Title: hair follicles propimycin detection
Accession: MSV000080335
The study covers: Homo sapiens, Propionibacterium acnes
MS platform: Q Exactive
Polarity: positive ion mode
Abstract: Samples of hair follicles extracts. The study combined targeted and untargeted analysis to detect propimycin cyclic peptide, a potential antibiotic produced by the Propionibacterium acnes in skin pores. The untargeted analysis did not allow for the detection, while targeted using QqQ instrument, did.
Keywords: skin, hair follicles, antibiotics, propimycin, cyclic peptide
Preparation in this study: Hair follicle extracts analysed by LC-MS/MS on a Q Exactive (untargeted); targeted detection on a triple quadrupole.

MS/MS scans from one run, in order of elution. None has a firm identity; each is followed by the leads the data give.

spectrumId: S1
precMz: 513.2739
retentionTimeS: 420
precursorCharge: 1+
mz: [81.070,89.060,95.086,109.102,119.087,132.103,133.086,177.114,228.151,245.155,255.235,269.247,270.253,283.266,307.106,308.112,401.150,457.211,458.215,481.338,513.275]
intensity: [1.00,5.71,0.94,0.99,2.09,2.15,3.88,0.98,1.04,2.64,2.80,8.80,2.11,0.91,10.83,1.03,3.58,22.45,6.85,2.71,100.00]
ion: ["C6H9+",null,"C7H11+","C8H13+","C9H11+",null,null,null,null,"C16H21O2+",null,"C17H33O2+",null,null,"C14H21NaO4P+",null,"C20H27NaO5P+ loss of C8H16","C24H35NaO5P+ loss of C4H8",null,null,"C28H43NaO5P+ precursor"]
ID: Tentative composition C28H43NaO5P+. Another ion of the same compound would help confirm this. Confidence 0.84.

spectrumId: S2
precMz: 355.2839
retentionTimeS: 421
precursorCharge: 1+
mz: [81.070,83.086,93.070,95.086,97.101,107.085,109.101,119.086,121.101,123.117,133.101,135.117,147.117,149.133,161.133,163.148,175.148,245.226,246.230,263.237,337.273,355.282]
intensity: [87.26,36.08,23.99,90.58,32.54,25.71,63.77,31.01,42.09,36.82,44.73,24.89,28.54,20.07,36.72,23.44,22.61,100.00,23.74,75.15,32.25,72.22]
ion: ["C6H9+","C6H11+","C7H9+","C7H11+","C7H13+","C8H11+","C8H13+","C9H11+",null,null,"C10H13+",null,"C11H15+","C11H17+","C12H17+ loss of C9H22O4","C12H19+ loss of C9H20O4","C13H19+ loss of C8H20O4","C18H29+ loss of C3H10O4",null,"C18H31O+ loss of C3H8O3","C21H37O3+ loss of H2O","C21H39O4+ precursor"]
ID: Likely formula C21H38O4 ([M+H]+, ion C21H39O4+). Confidence 0.95.

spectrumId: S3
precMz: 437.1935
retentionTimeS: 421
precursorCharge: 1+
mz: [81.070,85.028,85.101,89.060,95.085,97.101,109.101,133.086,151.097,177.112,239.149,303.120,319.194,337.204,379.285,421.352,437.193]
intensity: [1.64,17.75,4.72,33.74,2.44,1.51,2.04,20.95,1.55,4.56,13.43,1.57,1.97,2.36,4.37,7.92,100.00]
ion: ["C6H9+","C4H5O2+","C6H13+",null,"C7H11+","C7H13+","C8H13+",null,"C6H15O4+",null,"C10H23O6+ loss of C14H7Na","C15H20NaO5+ loss of C9H10O",null,null,null,null,"C24H30NaO6+ precursor"]
ID: Tentative composition C24H30NaO6+. Another ion of the same compound would help confirm this. Confidence 0.89.

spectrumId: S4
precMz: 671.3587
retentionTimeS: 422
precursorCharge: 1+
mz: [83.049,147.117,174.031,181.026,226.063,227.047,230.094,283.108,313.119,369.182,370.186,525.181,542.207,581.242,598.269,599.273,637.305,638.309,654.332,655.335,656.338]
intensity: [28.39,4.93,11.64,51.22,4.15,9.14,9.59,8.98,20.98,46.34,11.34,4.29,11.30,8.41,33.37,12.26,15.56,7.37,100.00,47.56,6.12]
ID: Neutral losses: NH3 to 654.332. Formula candidates: C27H56N2NaO15+ (score 0.09, explains 90%).

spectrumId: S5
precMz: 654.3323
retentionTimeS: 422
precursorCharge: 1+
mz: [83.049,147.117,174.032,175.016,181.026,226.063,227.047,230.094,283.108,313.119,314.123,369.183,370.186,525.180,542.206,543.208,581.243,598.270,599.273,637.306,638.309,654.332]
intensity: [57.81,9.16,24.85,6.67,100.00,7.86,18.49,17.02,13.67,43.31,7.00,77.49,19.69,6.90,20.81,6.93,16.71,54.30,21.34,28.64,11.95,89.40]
ion: ["C5H7O+","C11H15+","C6H9NO3P+","C6H8O4P+","C5H10O5P+","C10H13NO3P+","C10H12O4P+","C10H17NO3P+","C14H20O4P+","C15H22O5P+",null,"C19H30O5P+",null,"C25H35O8P2+ loss of C8H19N","C25H38NO8P2+ loss of C8H16",null,"C29H43O8P2+ loss of C4H11N","C29H46NO8P2+ loss of C4H8",null,"C33H51O8P2+ loss of NH3",null,"C33H54NO8P2+ precursor"]
ID: Tentative composition C33H54NO8P2+. Confidence 0.52.

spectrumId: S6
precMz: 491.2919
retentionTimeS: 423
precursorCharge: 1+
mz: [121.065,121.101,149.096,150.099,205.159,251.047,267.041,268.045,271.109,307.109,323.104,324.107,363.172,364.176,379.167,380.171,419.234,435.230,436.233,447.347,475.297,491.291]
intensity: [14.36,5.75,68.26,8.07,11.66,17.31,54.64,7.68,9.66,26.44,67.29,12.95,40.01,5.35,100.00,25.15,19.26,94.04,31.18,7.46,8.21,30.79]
ion: ["C8H9O+",null,"C10H13O+",null,"C14H21O+","C12H12O4P+","C12H12O5P+",null,"C13H20O4P+","C16H20O4P+ loss of C12H24O","C16H20O5P+ loss of C12H24",null,"C20H28O4P+ loss of C8H16O",null,"C20H28O5P+ loss of C8H16",null,"C24H36O4P+ loss of C4H8O","C24H36O5P+ loss of C4H8",null,null,null,"C28H44O5P+ precursor"]
ID: Likely formula C28H43O5P ([M+H]+, ion C28H44O5P+). Confidence 0.75.

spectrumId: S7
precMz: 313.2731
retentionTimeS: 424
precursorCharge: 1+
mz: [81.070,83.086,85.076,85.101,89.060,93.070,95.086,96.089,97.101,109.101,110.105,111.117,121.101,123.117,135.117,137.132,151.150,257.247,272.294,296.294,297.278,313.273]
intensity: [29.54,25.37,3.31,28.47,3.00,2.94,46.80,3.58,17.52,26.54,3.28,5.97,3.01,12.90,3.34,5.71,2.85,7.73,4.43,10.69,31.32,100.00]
ion: ["C6H9+","C6H11+",null,"C6H13+",null,"C7H9+","C7H11+",null,"C7H13+","C8H13+",null,"C8H15+",null,null,null,"C10H17+ loss of C9H20O3",null,"C16H33O2+ loss of C3H4O",null,null,null,"C19H37O3+ precursor"]
ID: A weak lead: MG 16:0, C19H38O4, [M+H-H2O]+. Confidence 0.52.

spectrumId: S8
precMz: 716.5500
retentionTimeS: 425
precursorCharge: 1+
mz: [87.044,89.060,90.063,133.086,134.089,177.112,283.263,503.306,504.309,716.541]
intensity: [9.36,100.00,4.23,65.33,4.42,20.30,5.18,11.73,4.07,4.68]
ion: ["C4H7O2+","C4H9O2+",null,"C6H13O3+",null,"C8H17O4+","C18H35O2+","C22H47O12+",null,null]
ID: Likely formula C36H74O12 ([M+NH4]+, ion C36H78NO12+). Confidence 0.76.
Structure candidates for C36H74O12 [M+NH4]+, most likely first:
  CCCCCCCCCCCCCCOCCOCCOCCOCCOCCOCCOCCOCCOCCOCCOCCO (0.46)
  something else (0.54)

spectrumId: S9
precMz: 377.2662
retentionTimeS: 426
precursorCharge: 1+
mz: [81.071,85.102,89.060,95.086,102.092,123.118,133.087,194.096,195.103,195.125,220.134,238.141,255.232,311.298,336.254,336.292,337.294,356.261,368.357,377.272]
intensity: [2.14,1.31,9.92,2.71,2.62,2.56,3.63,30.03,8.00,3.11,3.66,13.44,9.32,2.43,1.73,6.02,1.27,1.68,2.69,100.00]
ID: Low-mass fragments fit 102.092 C5H12NO+, 95.086 C7H11+, 89.060 C4H9O2+, 81.071 C6H9+. Commonly read as 89.060 (polyethylene glycol unit), though other structures fit.

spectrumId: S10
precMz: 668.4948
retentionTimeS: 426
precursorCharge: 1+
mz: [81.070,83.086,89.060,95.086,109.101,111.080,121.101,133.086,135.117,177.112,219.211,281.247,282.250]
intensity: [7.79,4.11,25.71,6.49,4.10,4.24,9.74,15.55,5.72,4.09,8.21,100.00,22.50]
ion: ["C6H9+","C6H11+","C4H9O2+","C7H11+","C8H13+","C7H11O+",null,"C6H13O3+",null,"C8H17O4+","C16H27+","C18H33O2+",null]
ID: Likely formula C34H66O11 ([M+NH4]+, ion C34H70NO11+). Confidence 0.78.
Structure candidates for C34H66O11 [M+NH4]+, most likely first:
  CCCCCCC=CCCCCCCCC(=O)OCCOCCOCCOCCOCCOCCOCCOCCOCCO (in silico) (0.20)
  something else (0.80)

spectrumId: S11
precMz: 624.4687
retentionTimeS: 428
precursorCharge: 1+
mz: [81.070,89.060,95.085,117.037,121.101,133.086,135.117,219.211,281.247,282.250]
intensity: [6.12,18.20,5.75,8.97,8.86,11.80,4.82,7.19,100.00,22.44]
ion: ["C6H9+","C4H9O2+","C7H11+",null,null,"C6H13O3+",null,"C16H27+","C18H33O2+",null]
ID: Likely formula C32H62O10 ([M+NH4]+, ion C32H66NO10+). Confidence 0.81.
Structure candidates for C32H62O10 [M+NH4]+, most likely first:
  CCCCCCC=CCCCCCCCC(=O)OCCOCCOCCOCCOCCOCCOCCOCCO (in silico) (0.20)
  something else (0.80)

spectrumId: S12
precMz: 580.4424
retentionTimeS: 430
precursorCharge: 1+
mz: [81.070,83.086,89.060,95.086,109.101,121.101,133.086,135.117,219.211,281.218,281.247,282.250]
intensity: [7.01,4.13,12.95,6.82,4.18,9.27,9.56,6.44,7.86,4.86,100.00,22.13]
ion: ["C6H9+","C6H11+","C4H9O2+","C7H11+","C8H13+",null,"C6H13O3+",null,"C16H27+",null,"C18H33O2+",null]
ID: Likely formula C30H58O9 ([M+NH4]+, ion C30H62NO9+). Confidence 0.87.
Structure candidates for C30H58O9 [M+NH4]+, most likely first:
  CCCCCCC=CCCCCCCCC(=O)OCCOCCOCCOCCOCCOCCOCCO (in silico) (0.20)
  something else (0.80)

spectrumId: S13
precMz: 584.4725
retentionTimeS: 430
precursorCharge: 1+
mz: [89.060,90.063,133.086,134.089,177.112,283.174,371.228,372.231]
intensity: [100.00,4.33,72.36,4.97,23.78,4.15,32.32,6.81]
ion: ["C4H9O2+",null,"C6H13O3+",null,"C8H17O4+","C12H27O7+","C16H35O9+",null]
ID: [M+NH4]+ of C30H62O9; a weak lead is CCCCCCCCCCCCCCOCCOCCOCCOCCOCCOCCOCCOCCO or something close to it. Confidence 0.59.
Structure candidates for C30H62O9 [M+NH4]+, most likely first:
  CCCCCCCCCCCCCCOCCOCCOCCOCCOCCOCCOCCOCCO (0.59)
  something else (0.41)

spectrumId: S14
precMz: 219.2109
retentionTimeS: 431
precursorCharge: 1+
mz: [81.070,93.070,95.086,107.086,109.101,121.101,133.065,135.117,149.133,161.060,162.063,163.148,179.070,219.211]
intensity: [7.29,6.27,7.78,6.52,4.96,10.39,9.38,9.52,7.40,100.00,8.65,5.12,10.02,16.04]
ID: Ion formula C16H27+; adduct and structure open. A better scan would help confirm this. Some main peaks are unassigned, so the spectrum may be mixed.

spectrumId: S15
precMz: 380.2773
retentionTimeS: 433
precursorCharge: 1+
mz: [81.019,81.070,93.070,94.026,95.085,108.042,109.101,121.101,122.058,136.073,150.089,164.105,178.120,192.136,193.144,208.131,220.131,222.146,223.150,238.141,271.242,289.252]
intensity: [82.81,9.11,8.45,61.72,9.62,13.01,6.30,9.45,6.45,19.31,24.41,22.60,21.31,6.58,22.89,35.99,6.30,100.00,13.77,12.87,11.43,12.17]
ion: ["CH5O4+","C6H9+","C7H9+","C3H5NNaO+","C7H11+","C4H7NNaO+","C8H13+",null,"C5H9NNaO+","C6H11NNaO+","C7H13NNaO+","C8H15NNaO+","C9H17NNaO+","C10H19NNaO+ loss of C10H20O3","C9H21O4+ loss of C11H18NNa","C10H19NNaO2+ loss of C10H20O2","C11H19NNaO2+ loss of C9H20O2","C11H21NNaO2+ loss of C9H18O2",null,"C11H21NNaO3+ loss of C9H18O",null,null]
ID: Likely formula C20H39NO4 ([M+Na]+, ion C20H39NNaO4+). Confidence 0.78.

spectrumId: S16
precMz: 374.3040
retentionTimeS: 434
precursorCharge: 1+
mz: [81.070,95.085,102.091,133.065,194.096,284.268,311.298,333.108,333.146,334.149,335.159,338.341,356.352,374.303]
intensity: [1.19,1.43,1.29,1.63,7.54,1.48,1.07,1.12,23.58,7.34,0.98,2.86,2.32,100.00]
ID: Ion formula C22H41NNaO2+; adduct and structure open. Another ion of the same compound would help confirm this.

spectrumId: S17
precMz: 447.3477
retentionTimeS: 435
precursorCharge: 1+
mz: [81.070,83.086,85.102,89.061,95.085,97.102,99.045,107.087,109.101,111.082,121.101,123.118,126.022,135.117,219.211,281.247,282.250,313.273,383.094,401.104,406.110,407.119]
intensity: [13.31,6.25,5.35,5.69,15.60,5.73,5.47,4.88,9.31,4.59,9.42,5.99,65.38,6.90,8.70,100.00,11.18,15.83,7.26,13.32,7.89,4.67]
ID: Low-mass fragments fit 109.101 C8H13+, 99.045 C5H7O2+, 97.102 C7H13+, 95.085 C7H11+, 89.061 C4H9O2+, 85.102 C6H13+, 83.086 C6H11+, 81.070 C6H9+.

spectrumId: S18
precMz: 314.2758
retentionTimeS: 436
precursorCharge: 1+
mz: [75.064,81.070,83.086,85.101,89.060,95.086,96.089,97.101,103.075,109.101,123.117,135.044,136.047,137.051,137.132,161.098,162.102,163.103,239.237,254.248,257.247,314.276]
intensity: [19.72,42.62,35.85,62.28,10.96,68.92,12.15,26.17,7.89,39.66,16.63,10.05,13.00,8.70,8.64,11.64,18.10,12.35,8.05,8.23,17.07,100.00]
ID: Tentative composition C19H37O3+. What was isolated is the M+1 isotope of that ion. Confidence 0.80.

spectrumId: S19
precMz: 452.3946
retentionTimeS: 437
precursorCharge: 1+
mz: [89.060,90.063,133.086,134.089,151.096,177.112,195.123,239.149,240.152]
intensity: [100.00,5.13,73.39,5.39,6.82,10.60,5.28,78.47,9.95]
ion: [null,null,null,null,"C6H15O4+",null,"C8H19O5+","C10H23O6+",null]
ID: [M+NH4]+ of C24H50O6; probably CCCCCCCCCCCCCCOCCOCCOCCOCCOCCO or a near isomer. Confidence 0.74.
Structure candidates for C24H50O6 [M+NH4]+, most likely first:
  CCCCCCCCCCCCCCOCCOCCOCCOCCOCCO (0.74)
  something else (0.26)

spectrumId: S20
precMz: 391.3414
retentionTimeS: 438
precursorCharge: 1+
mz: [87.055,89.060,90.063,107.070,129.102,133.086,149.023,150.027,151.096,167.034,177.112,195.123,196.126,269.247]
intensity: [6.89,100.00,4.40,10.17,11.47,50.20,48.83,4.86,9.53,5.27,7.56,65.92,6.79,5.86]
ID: Formula candidates: C22H47O5+ (score 0.52, explains 67%). Top candidate: [M+H]+ of C22H46O5. Under C22H47O5+: assigned ions: 195.123 C8H19O5+, 151.096 C6H15O4+, 107.070 C4H11O3+.

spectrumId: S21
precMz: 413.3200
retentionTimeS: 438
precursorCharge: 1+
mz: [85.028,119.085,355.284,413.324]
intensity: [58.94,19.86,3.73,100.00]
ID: Low-mass fragments fit 119.085 C9H11+, 85.028 C4H5O2+. Formula candidates: C23H45N2O2S+ (score 0.15, explains 85%).

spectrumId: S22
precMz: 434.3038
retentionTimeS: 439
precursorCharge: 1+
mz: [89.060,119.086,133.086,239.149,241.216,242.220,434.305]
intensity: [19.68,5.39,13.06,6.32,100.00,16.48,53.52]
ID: Low-mass fragments fit 119.086 C9H11+, 89.060 C4H9O2+. Commonly read as 89.060 (polyethylene glycol unit), though other structures fit. Formula candidates: C22H45NO5P+ (score 0.34, explains 83%).
